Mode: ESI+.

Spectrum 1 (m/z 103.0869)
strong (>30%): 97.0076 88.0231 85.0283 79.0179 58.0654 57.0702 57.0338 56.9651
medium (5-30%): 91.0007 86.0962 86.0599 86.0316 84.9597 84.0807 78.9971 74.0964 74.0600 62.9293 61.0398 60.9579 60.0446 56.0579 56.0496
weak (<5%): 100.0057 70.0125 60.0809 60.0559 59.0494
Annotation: Tentative composition C4H11N2O+. The call may need more than this one scan. Eluted at 13 s.

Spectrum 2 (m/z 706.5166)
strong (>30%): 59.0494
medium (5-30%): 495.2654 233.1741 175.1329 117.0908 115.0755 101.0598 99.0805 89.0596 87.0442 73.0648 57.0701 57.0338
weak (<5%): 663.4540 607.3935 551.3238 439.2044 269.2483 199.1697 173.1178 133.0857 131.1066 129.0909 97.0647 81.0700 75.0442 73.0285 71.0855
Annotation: Formula candidates: C41H73NO6P+ 0.67. Under C41H73NO6P+: peaks explained: 199.1697 C12H23O2+, 175.1329 C9H19O3+, 117.0908 C6H13O2+, 115.0755 C6H11O2+, 101.0598 C5H9O2+, 99.0805 C6H11O+, 87.0442 C4H7O2+, 73.0648 C4H9O+, 73.0285 C3H5O2+, 59.0494 C3H7O+, 57.0701 C4H9+, 57.0338 C3H5O+. Eluted at 653 s.

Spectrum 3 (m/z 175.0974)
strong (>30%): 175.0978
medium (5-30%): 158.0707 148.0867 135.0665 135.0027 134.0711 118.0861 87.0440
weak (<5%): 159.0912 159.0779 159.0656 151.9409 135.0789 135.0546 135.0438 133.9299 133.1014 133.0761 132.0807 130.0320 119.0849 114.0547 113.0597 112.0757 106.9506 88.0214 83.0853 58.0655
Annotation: Tentative composition C9H11N4+. Eluted at 725 s.

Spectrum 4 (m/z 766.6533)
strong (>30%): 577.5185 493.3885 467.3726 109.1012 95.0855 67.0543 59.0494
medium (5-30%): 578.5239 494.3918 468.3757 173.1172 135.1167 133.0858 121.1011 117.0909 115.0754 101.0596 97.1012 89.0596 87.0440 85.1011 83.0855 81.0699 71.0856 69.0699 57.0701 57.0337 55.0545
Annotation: Tentative composition C46H88NO7+. Eluted at 614 s.
Peak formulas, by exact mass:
- 55.0545 C4H7+
- 57.0337 C3H5O+
- 57.0701 C4H9+
- 59.0494 C3H7O+
- 67.0543 C5H7+
- 69.0699 C5H9+
- 71.0856 C5H11+
- 81.0699 C6H9+
- 83.0855 C6H11+
- 85.1011 C6H13+
- 87.0440 C4H7O2+
- 95.0855 C7H11+
- 97.1012 C7H13+
- 101.0596 C5H9O2+
- 109.1012 C8H13+
- 115.0754 C6H11O2+
- 117.0909 C6H13O2+
- 121.1011 C9H13+
- 135.1167 C10H15+
- 173.1172 C9H17O3+
- 467.3726 C28H51O5+
- 493.3885 C30H53O5+
- 577.5185 C37H69O4+

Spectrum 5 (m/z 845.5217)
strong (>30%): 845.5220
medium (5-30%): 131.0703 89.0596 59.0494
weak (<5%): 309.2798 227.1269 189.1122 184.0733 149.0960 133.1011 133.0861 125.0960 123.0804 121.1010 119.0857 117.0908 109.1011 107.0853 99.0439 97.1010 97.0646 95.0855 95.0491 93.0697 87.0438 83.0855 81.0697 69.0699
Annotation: By mass alone: 149.0960 C10H13O+, 133.1011 C10H13+, 133.0861 C6H13O3+, 131.0703 C6H11O3+, 125.0960 C8H13O+, 123.0804 C8H11O+, 121.1010 C9H13+, 119.0857 C9H11+, 117.0908 C6H13O2+, 109.1011 C8H13+, 107.0853 C8H11+, 99.0439 C5H7O2+, 97.1010 C7H13+, 97.0646 C6H9O+, 95.0855 C7H11+, 95.0491 C6H7O+, 93.0697 C7H9+, 89.0596 C4H9O2+, 87.0438 C4H7O2+, 83.0855 C6H11+, 81.0697 C6H9+, 69.0699 C5H9+, 59.0494 C3H7O+. Eluted at 398 s.

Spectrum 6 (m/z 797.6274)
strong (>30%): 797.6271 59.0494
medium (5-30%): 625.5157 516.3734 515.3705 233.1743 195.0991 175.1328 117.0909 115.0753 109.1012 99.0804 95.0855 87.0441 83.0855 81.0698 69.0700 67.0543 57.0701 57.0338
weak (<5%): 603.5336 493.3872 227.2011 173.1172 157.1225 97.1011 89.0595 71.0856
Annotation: Tentative composition C48H86NaO7+. Eluted at 621 s.
Peak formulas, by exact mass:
- 57.0338 C3H5O+
- 57.0701 C4H9+
- 59.0494 C3H7O+
- 67.0543 C5H7+
- 69.0700 C5H9+
- 71.0856 C5H11+
- 81.0698 C6H9+
- 83.0855 C6H11+
- 87.0441 C4H7O2+
- 95.0855 C7H11+
- 97.1011 C7H13+
- 99.0804 C6H11O+
- 109.1012 C8H13+
- 115.0753 C6H11O2+
- 117.0909 C6H13O2+
- 157.1225 C9H17O2+
- 173.1172 C9H17O3+
- 175.1328 C9H19O3+
- 195.0991 C9H16NaO3+
- 227.2011 C14H27O2+
- 233.1743 C12H25O4+
- 515.3705 C30H52NaO5+
- 625.5157 C39H70NaO4+
- 797.6271 C48H86NaO7+ precursor

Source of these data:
MS platform: Q Exactive
This injection: run type: pooled QC; method: C18 positive ESI Q Exactive Plus
Data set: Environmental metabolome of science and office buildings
